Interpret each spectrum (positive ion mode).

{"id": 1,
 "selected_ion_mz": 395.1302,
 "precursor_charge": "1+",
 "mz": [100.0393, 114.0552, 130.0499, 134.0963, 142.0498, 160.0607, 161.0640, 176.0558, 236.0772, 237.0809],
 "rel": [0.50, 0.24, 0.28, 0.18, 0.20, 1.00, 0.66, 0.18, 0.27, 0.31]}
Likely formula C14H22N2O11 ([M+H]+, ion C14H23N2O11+). Class: Carboxylic acids and derivatives. A better scan would help confirm this. It comes off at 1.2 min.
Annotated peaks: m/z 236.0772 C8H14NO7+ (C6H9NO4 lost) | m/z 176.0558 C6H10NO5+ | m/z 160.0607 C6H10NO4+ | m/z 142.0498 C6H8NO3+ | m/z 134.0963 C9H12N+ | m/z 130.0499 C5H8NO3+ | m/z 114.0552 C5H8NO2+ | m/z 100.0393 C4H6NO2+

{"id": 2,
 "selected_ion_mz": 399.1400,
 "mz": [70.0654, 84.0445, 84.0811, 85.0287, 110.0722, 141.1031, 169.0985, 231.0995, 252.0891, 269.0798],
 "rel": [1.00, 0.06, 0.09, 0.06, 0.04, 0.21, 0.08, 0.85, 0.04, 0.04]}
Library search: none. No confident formula. Low-mass fragments fit 85.0287 C4H5O2+, 84.0811 C5H10N+, 84.0445 C4H6NO+, 70.0654 C4H8N+. Commonly read as 70.0654 (proline immonium), though other structures fit. It comes off at 1.2 min.

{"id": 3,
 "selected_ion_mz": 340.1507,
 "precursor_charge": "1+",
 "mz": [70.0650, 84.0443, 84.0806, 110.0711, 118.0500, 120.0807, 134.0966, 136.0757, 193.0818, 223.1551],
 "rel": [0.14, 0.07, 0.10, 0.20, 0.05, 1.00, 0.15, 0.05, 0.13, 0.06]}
Tentatively Phe-Ser-Ser, NC(Cc1ccccc1)C(=O)NC(CO)C(=O)NC(CO)C(=O)O or a related isomer (C15H21N3O6, [M+H]+). It comes off at 1.2 min.
Annotated peaks: m/z 193.0818 C6H13N2O5+ (C9H9NO lost) | m/z 136.0757 C8H10NO+ | m/z 134.0966 C9H12N+ | m/z 120.0807 C8H10N+ | m/z 118.0500 C4H8NO3+ | m/z 110.0711 C5H8N3+ | m/z 84.0806 C5H10N+ | m/z 84.0443 C4H6NO+ | m/z 70.0650 C4H8N+
Chance of each structure for C15H21N3O6 [M+H]+: Phe-Ser-Ser, NC(Cc1ccccc1)C(=O)NC(CO)C(=O)NC(CO)C(=O)O, p=62% | Ser-Phe-Ser, NC(CO)C(=O)NC(Cc1ccccc1)C(=O)NC(CO)C(=O)O, p=4% | not listed, p=34%

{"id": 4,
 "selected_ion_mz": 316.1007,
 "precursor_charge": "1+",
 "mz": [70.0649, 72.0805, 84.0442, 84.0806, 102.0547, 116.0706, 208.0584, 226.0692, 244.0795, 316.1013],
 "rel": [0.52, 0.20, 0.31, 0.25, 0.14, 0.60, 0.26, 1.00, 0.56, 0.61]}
Tentatively N-Acetylmuramic Acid, CC(=O)NC1C(O)OC(CO)C(O)C1OC(C)C(=O)O or a related isomer (C11H19NO8, [M+Na]+). Class: Organooxygen compounds. It comes off at 1.2 min.
Annotated peaks: m/z 316.1013 precursor | m/z 244.0795 C8H15NNaO6+ (C3H4O2 lost) | m/z 226.0692 C8H13NNaO5+ (C3H6O3 lost) | m/z 208.0584 C8H11NNaO4+ (C3H8O4 lost) | m/z 116.0706 C5H10NO2+ | m/z 102.0547 C4H8NO2+ | m/z 84.0806 C5H10N+ | m/z 84.0442 C4H6NO+ | m/z 72.0805 C4H10N+ | m/z 70.0649 C4H8N+
Chance of each structure for C11H19NO8 [M+Na]+: N-Acetylmuramic Acid, CC(=O)NC1C(O)OC(CO)C(O)C1OC(C)C(=O)O, p=25% | not listed, p=75%

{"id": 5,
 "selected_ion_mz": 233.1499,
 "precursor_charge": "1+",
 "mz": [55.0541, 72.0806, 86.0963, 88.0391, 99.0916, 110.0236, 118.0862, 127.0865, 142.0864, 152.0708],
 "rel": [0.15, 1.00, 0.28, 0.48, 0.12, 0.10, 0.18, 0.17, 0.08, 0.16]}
Likely formula C10H20N2O4 ([M+H]+, ion C10H21N2O4+). Class: Carboxylic acids and derivatives. It comes off at 1.2 min.
Annotated peaks: m/z 152.0708 C8H10NO2+ (C2H11NO2 lost) | m/z 142.0864 C7H12NO2+ (C3H9NO2 lost) | m/z 127.0865 C6H11N2O+ (C4H10O3 lost) | m/z 118.0862 C5H12NO2+ (C5H9NO2 lost) | m/z 110.0236 C5H4NO2+ (C5H17NO2 lost) | m/z 99.0916 C5H11N2+ (C5H10O4 lost) | m/z 88.0391 C3H6NO2+ (C7H15NO2 lost) | m/z 86.0963 C5H12N+ (C5H9NO4 lost) | m/z 72.0806 C4H10N+ (C6H11NO4 lost) | m/z 55.0541 C4H7+ (C6H14N2O4 lost)

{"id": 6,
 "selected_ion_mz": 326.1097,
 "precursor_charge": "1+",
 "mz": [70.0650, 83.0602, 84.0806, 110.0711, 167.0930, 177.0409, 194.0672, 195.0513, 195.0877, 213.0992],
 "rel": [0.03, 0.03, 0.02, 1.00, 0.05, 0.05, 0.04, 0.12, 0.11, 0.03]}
Ion formula probably C12H16N5O6+. A better scan would help confirm this. It comes off at 1.3 min.
Annotated peaks: m/z 195.0877 C8H11N4O2+ (C4H5NO4 lost) | m/z 195.0513 C7H7N4O3+ (C5H9NO3 lost) | m/z 177.0409 C7H5N4O2+ (C5H11NO4 lost) | m/z 167.0930 C7H11N4O+ (C5H5NO5 lost) | m/z 110.0711 C5H8N3+

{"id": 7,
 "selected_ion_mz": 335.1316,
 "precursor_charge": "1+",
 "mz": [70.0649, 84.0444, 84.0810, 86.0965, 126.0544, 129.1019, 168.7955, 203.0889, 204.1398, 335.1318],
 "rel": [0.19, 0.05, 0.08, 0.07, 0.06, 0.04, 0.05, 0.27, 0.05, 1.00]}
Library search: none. No confident formula. Neutral losses: C5H8O4 to 203.0889. Low-mass fragments fit 129.1019 C6H13N2O+, 86.0965 C5H12N+, 84.0810 C5H10N+, 84.0444 C4H6NO+, 70.0649 C4H8N+. Commonly read as 86.0965 (leucine or isoleucine immonium), 84.0810 (lysine or pipecolate immonium), 84.0444 (glutamate or glutamine fragment), though other structures fit. It comes off at 1.4 min.

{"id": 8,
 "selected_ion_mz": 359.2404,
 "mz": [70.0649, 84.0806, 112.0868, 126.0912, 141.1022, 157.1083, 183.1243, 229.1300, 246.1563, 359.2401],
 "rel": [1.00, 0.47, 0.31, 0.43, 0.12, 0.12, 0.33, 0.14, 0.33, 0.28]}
Tentatively Arg-Ala-Ile, CCC(C)C(NC(=O)C(C)NC(=O)C(N)CCCN=C(N)N)C(=O)O or a related isomer (C15H30N6O4, [M+H]+). Class: Polypeptides. It comes off at 1.4 min.
Annotated peaks: m/z 359.2401 precursor | m/z 246.1563 C9H20N5O3+ (C6H11NO lost) | m/z 229.1300 C9H17N4O3+ (C6H14N2O lost) | m/z 183.1243 C8H15N4O+ (C7H16N2O3 lost) | m/z 157.1083 C6H13N4O+ | m/z 141.1022 C7H13N2O+ | m/z 126.0912 C7H12NO+ | m/z 112.0868 C5H10N3+ | m/z 84.0806 C5H10N+ | m/z 70.0649 C4H8N+
Chance of each structure for C15H30N6O4 [M+H]+: Arg-Ala-Ile, CCC(C)C(NC(=O)C(C)NC(=O)C(N)CCCN=C(N)N)C(=O)O, p=27% | Arg-Ala-Leu, CC(C)CC(NC(=O)C(C)NC(=O)C(N)CCCN=C(N)N)C(=O)O, p=4% | not listed, p=69%

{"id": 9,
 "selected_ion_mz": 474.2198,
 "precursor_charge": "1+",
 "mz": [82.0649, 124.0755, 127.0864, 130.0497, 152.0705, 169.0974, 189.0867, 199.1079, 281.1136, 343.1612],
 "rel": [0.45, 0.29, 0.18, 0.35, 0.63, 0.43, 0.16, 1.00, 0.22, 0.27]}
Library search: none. Formula candidates: C19H32N5O9+, score 0.19. Low-mass fragments fit 169.0974 C8H13N2O2+, 152.0705 C8H10NO2+, 130.0497 C5H8NO3+, 127.0864 C6H11N2O+, 124.0755 C7H10NO+, 82.0649 C5H8N+. It comes off at 1.4 min.

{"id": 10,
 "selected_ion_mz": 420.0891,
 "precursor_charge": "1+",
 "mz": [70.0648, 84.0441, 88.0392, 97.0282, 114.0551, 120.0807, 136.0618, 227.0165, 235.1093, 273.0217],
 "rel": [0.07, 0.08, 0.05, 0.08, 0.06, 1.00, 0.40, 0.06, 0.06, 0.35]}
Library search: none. No confident formula. Low-mass fragments fit 136.0618 C5H6N5+, 120.0807 C8H10N+, 114.0551 C5H8NO2+, 97.0282 C5H5O2+, 84.0441 C4H6NO+, 70.0648 C4H8N+. Commonly read as 136.0618 (protonated adenine), 120.0807 (phenylalanine immonium), though other structures fit. It comes off at 1.5 min.

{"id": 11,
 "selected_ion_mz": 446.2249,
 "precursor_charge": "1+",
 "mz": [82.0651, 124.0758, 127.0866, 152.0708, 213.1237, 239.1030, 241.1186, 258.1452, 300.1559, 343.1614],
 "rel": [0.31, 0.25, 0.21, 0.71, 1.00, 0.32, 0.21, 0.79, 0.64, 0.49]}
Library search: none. Formula candidates: C18H32N5O8+, score 0.16. Low-mass fragments fit 152.0708 C8H10NO2+, 127.0866 C6H11N2O+, 124.0758 C7H10NO+, 82.0651 C5H8N+. It comes off at 1.6 min.

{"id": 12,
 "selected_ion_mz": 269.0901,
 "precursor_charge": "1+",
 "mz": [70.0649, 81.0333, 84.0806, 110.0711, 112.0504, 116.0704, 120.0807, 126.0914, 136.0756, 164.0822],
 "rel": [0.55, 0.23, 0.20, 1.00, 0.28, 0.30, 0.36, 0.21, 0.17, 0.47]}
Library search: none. No confident formula. Low-mass fragments fit 136.0756 C8H10NO+, 126.0914 C7H12NO+, 120.0807 C8H10N+, 116.0704 C5H10NO2+, 112.0504 C4H6N3O+, 110.0711 C5H8N3+, 84.0806 C5H10N+, 81.0333 C5H5O+, 70.0649 C4H8N+. Commonly read as 136.0756 (tyrosine immonium), 120.0807 (phenylalanine immonium), 110.0711 (histidine immonium), though other structures fit. It comes off at 1.6 min.

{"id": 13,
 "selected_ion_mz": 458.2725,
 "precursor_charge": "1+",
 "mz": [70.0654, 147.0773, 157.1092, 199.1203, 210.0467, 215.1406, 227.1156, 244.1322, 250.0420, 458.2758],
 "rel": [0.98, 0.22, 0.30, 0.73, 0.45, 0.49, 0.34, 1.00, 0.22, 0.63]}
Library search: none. No confident formula. Low-mass fragments fit 70.0654 C4H8N+. Commonly read as 70.0654 (proline immonium), though other structures fit. It comes off at 1.6 min.

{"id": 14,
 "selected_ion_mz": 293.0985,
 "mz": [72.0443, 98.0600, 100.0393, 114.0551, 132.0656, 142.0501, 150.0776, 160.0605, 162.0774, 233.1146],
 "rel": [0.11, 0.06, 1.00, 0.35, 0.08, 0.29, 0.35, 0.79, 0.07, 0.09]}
Likely EDDS, O=C(O)CC(NCCNC(CC(=O)O)C(=O)O)C(=O)O (C10H16N2O8, [M+H]+). Class: Carboxylic acids and derivatives. It comes off at 1.7 min.
Annotated peaks: m/z 160.0605 C6H10NO4+ from *CCNC(CC(=O)O)C(=O)O | m/z 142.0501 C6H8NO3+ (C4H9NO5 lost) | m/z 132.0656 C5H10NO3+ (C5H7NO5 lost) | m/z 114.0551 C5H8NO2+ (C5H9NO6 lost) | m/z 100.0393 C4H6NO2+ (C6H11NO6 lost) | m/z 98.0600 C5H8NO+ (C5H9NO7 lost) | m/z 72.0443 C3H6NO+
Chance of each structure for C10H16N2O8 [M+H]+: EDDS, O=C(O)CC(NCCNC(CC(=O)O)C(=O)O)C(=O)O, p=74% | CCN(NC(CC(=O)O)C(=O)O)C(CC(=O)O)C(=O)O, p=4% | CC(NC(CC(=O)O)C(=O)O)NC(CC(=O)O)C(=O)O, p=3% | O=COCC(NCCNC(CC(=O)O)C(=O)O)C(=O)O, p=3% | not listed, p=16%

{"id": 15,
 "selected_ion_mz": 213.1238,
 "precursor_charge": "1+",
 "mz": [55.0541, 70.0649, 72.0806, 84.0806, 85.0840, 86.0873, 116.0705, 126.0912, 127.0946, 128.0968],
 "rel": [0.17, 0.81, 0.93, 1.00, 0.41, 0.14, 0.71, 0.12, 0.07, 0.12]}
Likely formula C10H16N2O3 ([M+H]+, ion C10H17N2O3+). Class: Carboxylic acids and derivatives. It comes off at 1.8 min.
Annotated peaks: m/z 126.0912 C7H12NO+ (C3H5NO2 lost) | m/z 116.0705 C5H10NO2+ (C5H7NO lost) | m/z 84.0806 C5H10N+ (C5H7NO3 lost) | m/z 72.0806 C4H10N+ (C6H7NO3 lost) | m/z 70.0649 C4H8N+ (C6H9NO3 lost) | m/z 55.0541 C4H7+ (C6H10N2O3 lost)

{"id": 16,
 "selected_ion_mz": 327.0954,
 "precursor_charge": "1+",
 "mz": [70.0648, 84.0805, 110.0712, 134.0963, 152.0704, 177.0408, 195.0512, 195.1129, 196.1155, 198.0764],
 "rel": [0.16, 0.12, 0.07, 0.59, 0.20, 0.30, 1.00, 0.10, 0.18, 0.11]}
Ion formula probably C12H20KN2O6+. This ion alone may not settle the call. It comes off at 1.8 min.

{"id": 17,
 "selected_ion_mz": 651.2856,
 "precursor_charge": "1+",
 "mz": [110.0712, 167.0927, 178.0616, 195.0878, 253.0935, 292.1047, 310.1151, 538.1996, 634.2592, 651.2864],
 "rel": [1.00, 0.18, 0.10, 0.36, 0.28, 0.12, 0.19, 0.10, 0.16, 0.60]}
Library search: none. Formula candidates: C34H43N4O7S+, score 0.29. Neutral losses: NH3 to 634.2592. Low-mass fragments fit 167.0927 C7H11N4O+, 110.0712 C5H8N3+. Commonly read as 110.0712 (histidine immonium), though other structures fit. It comes off at 2.0 min.

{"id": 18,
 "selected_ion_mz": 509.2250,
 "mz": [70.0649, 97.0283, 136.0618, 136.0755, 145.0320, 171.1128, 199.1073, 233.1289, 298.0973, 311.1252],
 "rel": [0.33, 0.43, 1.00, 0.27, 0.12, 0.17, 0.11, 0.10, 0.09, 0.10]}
Likely formula C23H32N4O9 ([M+H]+, ion C23H33N4O9+). Class: Polypeptides. A better scan would help confirm this. It comes off at 2.0 min.
Annotated peaks: m/z 233.1289 C13H17N2O2+ | m/z 199.1073 C9H15N2O3+ | m/z 171.1128 C8H15N2O2+ | m/z 136.0755 C8H10NO+ | m/z 97.0283 C5H5O2+ | m/z 70.0649 C4H8N+
Chance of each structure for C23H32N4O9 [M+H]+: CC(O)C(N)C(=O)N1CCCC1C(=O)NC(Cc1ccc(O)cc1)C(=O)NC(CCC(=O)O)C(=O)O (in silico), p=16% | not listed, p=84%

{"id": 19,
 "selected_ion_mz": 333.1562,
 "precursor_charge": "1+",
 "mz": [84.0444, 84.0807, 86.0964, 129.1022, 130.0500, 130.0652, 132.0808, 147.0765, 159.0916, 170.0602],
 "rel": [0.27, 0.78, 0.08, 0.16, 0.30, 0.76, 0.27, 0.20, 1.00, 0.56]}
Tentatively tryptophylglutamine, NC(=O)CCC(NC(=O)C(N)Cc1c[nH]c2ccccc12)C(=O)O or a related isomer (C16H20N4O4, [M+H]+). Class: Carboxylic acids and derivatives. It comes off at 2.1 min.
Annotated peaks: m/z 170.0602 C11H8NO+ (C5H13N3O3 lost) | m/z 159.0916 C10H11N2+ (C6H10N2O4 lost) | m/z 147.0765 C5H11N2O3+ (C11H10N2O lost) | m/z 132.0808 C9H10N+ | m/z 130.0652 C9H8N+ | m/z 130.0500 C5H8NO3+ | m/z 129.1022 C6H13N2O+ | m/z 86.0964 C5H12N+ | m/z 84.0807 C5H10N+ | m/z 84.0444 C4H6NO+
Chance of each structure for C16H20N4O4 [M+H]+: tryptophylglutamine, NC(=O)CCC(NC(=O)C(N)Cc1c[nH]c2ccccc12)C(=O)O, p=53% | Tryptophyl-Gamma-glutamate, NC(CCC(=O)NC(=O)C(N)Cc1c[nH]c2ccccc12)C(=O)O, p=3% | not listed, p=44%

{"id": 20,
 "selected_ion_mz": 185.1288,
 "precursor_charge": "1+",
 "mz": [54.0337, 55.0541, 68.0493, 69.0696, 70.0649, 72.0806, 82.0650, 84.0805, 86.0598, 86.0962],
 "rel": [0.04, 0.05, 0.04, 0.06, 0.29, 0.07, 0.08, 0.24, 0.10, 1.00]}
Likely formula C9H16N2O2 ([M+H]+, ion C9H17N2O2+). Class: Carboxylic acids and derivatives. It comes off at 2.1 min.
Annotated peaks: m/z 86.0962 C5H12N+ (C4H5NO2 lost) | m/z 86.0598 C4H8NO+ (C5H9NO lost) | m/z 84.0805 C5H10N+ (C4H7NO2 lost) | m/z 82.0650 C5H8N+ (C4H9NO2 lost) | m/z 72.0806 C4H10N+ (C5H7NO2 lost) | m/z 70.0649 C4H8N+ (C5H9NO2 lost) | m/z 69.0696 C5H9+ (C4H8N2O2 lost) | m/z 55.0541 C4H7+ (C5H10N2O2 lost)

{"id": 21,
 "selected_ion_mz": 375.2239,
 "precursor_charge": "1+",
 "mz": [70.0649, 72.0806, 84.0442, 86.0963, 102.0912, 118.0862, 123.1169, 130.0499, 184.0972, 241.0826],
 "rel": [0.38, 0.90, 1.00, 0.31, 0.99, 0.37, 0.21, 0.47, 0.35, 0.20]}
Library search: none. Formula candidates: C16H31N4O6+, score 0.39. Low-mass fragments fit 130.0499 C5H8NO3+, 123.1169 C9H15+, 118.0862 C5H12NO2+, 102.0912 C5H12NO+, 86.0963 C5H12N+, 84.0442 C4H6NO+, 72.0806 C4H10N+, 70.0649 C4H8N+. Commonly read as 86.0963 (leucine or isoleucine immonium), 84.0442 (glutamate or glutamine fragment), 70.0649 (proline immonium), though other structures fit. It comes off at 2.1 min.

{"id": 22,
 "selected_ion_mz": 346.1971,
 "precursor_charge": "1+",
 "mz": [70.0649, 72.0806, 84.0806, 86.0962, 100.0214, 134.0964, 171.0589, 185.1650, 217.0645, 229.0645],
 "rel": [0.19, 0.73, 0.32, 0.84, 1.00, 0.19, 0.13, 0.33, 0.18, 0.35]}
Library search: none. No confident formula. Low-mass fragments fit 134.0964 C9H12N+, 86.0962 C5H12N+, 84.0806 C5H10N+, 72.0806 C4H10N+, 70.0649 C4H8N+. Commonly read as 86.0962 (leucine or isoleucine immonium), 84.0806 (lysine or pipecolate immonium), 70.0649 (proline immonium), though other structures fit. It comes off at 2.1 min.

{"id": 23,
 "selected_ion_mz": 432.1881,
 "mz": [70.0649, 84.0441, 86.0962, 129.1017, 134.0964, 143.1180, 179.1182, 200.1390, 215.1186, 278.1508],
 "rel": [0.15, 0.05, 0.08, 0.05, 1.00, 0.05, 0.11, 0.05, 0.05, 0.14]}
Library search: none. Formula candidates: C20H26N5O6+, score 0.36. Low-mass fragments fit 143.1180 C7H15N2O+, 134.0964 C9H12N+, 86.0962 C5H12N+, 84.0441 C4H6NO+, 70.0649 C4H8N+. It comes off at 2.1 min.

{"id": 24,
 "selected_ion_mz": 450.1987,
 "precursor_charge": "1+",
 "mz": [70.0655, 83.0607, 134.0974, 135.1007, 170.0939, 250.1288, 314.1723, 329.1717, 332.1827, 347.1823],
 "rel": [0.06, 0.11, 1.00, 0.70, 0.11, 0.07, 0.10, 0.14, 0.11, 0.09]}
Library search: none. No confident formula. Low-mass fragments fit 83.0607 C4H7N2+, 70.0655 C4H8N+. It comes off at 2.2 min.

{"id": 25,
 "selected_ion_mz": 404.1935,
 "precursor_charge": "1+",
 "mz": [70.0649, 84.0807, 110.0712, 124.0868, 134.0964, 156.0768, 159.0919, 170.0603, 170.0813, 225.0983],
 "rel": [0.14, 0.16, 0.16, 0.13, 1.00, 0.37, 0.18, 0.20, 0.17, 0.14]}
Tentatively CNC(Cc1ccccc1)C(=O)NC(CNC(Cc1c[nH]cn1)C(=O)O)C(=O)O or a related isomer (C19H25N5O5, [M+H]+). It comes off at 2.2 min.
Annotated peaks: m/z 225.0983 C9H13N4O3+ (C10H13NO2 lost) | m/z 170.0813 C8H12NO3+ | m/z 170.0603 C11H8NO+ | m/z 159.0919 C10H11N2+ | m/z 156.0768 C6H10N3O2+ | m/z 134.0964 C9H12N+ | m/z 124.0868 C6H10N3+ | m/z 110.0712 C5H8N3+ | m/z 84.0807 C5H10N+ | m/z 70.0649 C4H8N+
Chance of each structure for C19H25N5O5 [M+H]+: CNC(Cc1ccccc1)C(=O)NC(CNC(Cc1c[nH]cn1)C(=O)O)C(=O)O, p=29% | not listed, p=71%

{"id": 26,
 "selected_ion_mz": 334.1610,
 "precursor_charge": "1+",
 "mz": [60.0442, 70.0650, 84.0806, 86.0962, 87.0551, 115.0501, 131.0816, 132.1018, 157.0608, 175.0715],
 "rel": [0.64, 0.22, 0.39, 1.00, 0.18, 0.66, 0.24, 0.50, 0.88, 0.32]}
Likely formula C13H23N3O7 ([M+H]+, ion C13H24N3O7+). Class: Polypeptides. It comes off at 2.2 min.
Annotated peaks: m/z 175.0715 C6H11N2O4+ (C7H13NO3 lost) | m/z 157.0608 C6H9N2O3+ (C7H15NO4 lost) | m/z 132.1018 C6H14NO2+ | m/z 131.0816 C5H11N2O2+ | m/z 115.0501 C4H7N2O2+ | m/z 87.0551 C3H7N2O+ | m/z 86.0962 C5H12N+ | m/z 84.0806 C5H10N+ | m/z 70.0650 C4H8N+ | m/z 60.0442 C2H6NO+
Chance of each structure for C13H23N3O7 [M+H]+: Ser-Asp-Ile, CCC(C)C(NC(=O)C(CC(=O)O)NC(=O)C(N)CO)C(=O)O, p=28% | Ser-Asp-Leu, CC(C)CC(NC(=O)C(CC(=O)O)NC(=O)C(N)CO)C(=O)O, p=4% | not listed, p=68%

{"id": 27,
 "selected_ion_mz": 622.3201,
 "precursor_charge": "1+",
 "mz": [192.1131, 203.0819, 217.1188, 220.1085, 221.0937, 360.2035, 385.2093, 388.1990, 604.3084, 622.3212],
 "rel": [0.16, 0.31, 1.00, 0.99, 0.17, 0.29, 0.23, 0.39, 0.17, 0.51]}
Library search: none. No confident formula. Neutral losses: H2O to 604.3084. It comes off at 2.2 min.

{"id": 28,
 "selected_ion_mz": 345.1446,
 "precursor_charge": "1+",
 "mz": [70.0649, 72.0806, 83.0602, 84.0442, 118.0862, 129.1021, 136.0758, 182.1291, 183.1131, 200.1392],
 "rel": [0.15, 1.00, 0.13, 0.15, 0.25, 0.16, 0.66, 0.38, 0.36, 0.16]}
Tentatively Tyr-Tyr, NC(Cc1ccc(O)cc1)C(=O)NC(Cc1ccc(O)cc1)C(=O)O or a related isomer (C18H20N2O5, [M+H]+). Class: Carboxylic acids and derivatives. It comes off at 2.2 min.
Annotated peaks: m/z 183.1131 C9H15N2O2+ (C9H6O3 lost) | m/z 136.0758 C8H10NO+ | m/z 129.1021 C6H13N2O+ | m/z 118.0862 C5H12NO2+ | m/z 84.0442 C4H6NO+ | m/z 83.0602 C4H7N2+ | m/z 72.0806 C4H10N+ | m/z 70.0649 C4H8N+
Chance of each structure for C18H20N2O5 [M+H]+: Tyr-Tyr, NC(Cc1ccc(O)cc1)C(=O)NC(Cc1ccc(O)cc1)C(=O)O, p=65% | not listed, p=35%

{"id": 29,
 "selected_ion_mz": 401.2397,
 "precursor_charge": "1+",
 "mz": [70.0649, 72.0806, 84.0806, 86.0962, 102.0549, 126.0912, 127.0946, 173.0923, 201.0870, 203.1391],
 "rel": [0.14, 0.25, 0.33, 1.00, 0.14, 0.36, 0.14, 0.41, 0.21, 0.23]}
Ion formula probably C18H33N4O6+. It comes off at 2.2 min.
Annotated peaks: m/z 203.1391 C9H19N2O3+ (C9H14N2O3 lost) | m/z 201.0870 C8H13N2O4+ | m/z 173.0923 C7H13N2O3+ | m/z 126.0912 C7H12NO+ | m/z 102.0549 C4H8NO2+ | m/z 86.0962 C5H12N+ | m/z 84.0806 C5H10N+ | m/z 72.0806 C4H10N+ | m/z 70.0649 C4H8N+

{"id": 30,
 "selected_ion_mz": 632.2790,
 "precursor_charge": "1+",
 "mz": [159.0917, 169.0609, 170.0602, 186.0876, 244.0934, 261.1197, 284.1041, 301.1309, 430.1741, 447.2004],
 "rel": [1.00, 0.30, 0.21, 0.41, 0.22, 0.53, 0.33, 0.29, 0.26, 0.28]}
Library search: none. Formula candidates: C35H42N3O6S+, score 0.09. Low-mass fragments fit 169.0609 C7H9N2O3+, 159.0917 C10H11N2+. Commonly read as 159.0917 (tryptophan immonium), though other structures fit. It comes off at 2.2 min.

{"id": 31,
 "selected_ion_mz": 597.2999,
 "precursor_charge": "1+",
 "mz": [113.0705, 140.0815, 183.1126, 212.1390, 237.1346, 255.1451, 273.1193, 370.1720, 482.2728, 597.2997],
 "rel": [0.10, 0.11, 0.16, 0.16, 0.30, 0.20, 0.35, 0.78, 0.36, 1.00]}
Ion formula probably C25H41N8O9+. This ion alone may not settle the call. It comes off at 2.3 min.
Annotated peaks: m/z 597.2997 precursor | m/z 482.2728 C21H36N7O6+ (C4H5NO3 lost) | m/z 370.1720 C15H24N5O6+ | m/z 273.1193 C10H17N4O5+ | m/z 255.1451 C11H19N4O3+ | m/z 237.1346 C11H17N4O2+ | m/z 212.1390 C10H18N3O2+ | m/z 183.1126 C9H15N2O2+ | m/z 140.0815 C6H10N3O+ | m/z 113.0705 C5H9N2O+

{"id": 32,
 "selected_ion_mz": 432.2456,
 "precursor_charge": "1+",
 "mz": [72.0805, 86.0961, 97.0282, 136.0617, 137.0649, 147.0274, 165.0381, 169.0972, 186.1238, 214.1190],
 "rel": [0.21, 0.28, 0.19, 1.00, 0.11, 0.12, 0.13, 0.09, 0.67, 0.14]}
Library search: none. No confident formula. Low-mass fragments fit 169.0972 C8H13N2O2+, 136.0617 C5H6N5+, 97.0282 C5H5O2+, 86.0961 C5H12N+, 72.0805 C4H10N+. Commonly read as 136.0617 (protonated adenine), 86.0961 (leucine or isoleucine immonium), though other structures fit. It comes off at 2.4 min.

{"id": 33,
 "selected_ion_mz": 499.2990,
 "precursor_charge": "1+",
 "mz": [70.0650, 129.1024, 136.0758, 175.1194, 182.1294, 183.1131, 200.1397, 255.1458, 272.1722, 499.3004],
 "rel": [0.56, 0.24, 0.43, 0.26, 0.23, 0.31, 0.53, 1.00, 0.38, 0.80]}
Likely formula C21H38N8O6 ([M+H]+, ion C21H39N8O6+). Class: Polypeptides. It comes off at 2.4 min.
Annotated peaks: m/z 499.3004 precursor | m/z 272.1722 C11H22N5O3+ | m/z 255.1458 C11H19N4O3+ | m/z 200.1397 C9H18N3O2+ | m/z 183.1131 C9H15N2O2+ | m/z 182.1294 C9H16N3O+ | m/z 175.1194 C6H15N4O2+ | m/z 136.0758 C8H10NO+ | m/z 129.1024 C6H13N2O+ | m/z 70.0650 C4H8N+

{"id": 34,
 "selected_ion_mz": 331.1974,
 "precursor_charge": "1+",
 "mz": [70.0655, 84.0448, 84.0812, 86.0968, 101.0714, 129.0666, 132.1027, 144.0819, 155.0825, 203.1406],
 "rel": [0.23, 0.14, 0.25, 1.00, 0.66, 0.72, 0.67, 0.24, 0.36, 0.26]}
Ion formula probably C14H27N4O5+. It comes off at 2.5 min.
Annotated peaks: m/z 203.1406 C12H17N3+• | m/z 132.1027 C6H14NO2+ (C8H13N3O3 lost) | m/z 129.0666 C5H9N2O2+ | m/z 101.0714 C4H9N2O+ | m/z 86.0968 C5H12N+ | m/z 84.0812 C5H10N+ | m/z 84.0448 C4H6NO+ | m/z 70.0655 C4H8N+
Chance of each structure for C14H26N4O5 [M+H]+: Ala-Gln-Ile, CCC(C)C(NC(=O)C(CCC(N)=O)NC(=O)C(C)N)C(=O)O, p=8% | Gln-Ala-Leu, CC(C)CC(NC(=O)C(C)NC(=O)C(N)CCC(N)=O)C(=O)O, p=8% | Gln-Ala-Ile, CCC(C)C(NC(=O)C(C)NC(=O)C(N)CCC(N)=O)C(=O)O, p=6% | CC(C)CC(NC(=O)C(C)NC(=O)C(C)NC(=O)CN)C(=O)O (in silico), p=4% | not listed, p=74%

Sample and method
Organism or sample type: Amycolatopsis japonicum
Acquired on: Orbitrap ID-X
Preparation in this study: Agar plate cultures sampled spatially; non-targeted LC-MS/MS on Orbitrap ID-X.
Run details: setting: agar plate
Dataset: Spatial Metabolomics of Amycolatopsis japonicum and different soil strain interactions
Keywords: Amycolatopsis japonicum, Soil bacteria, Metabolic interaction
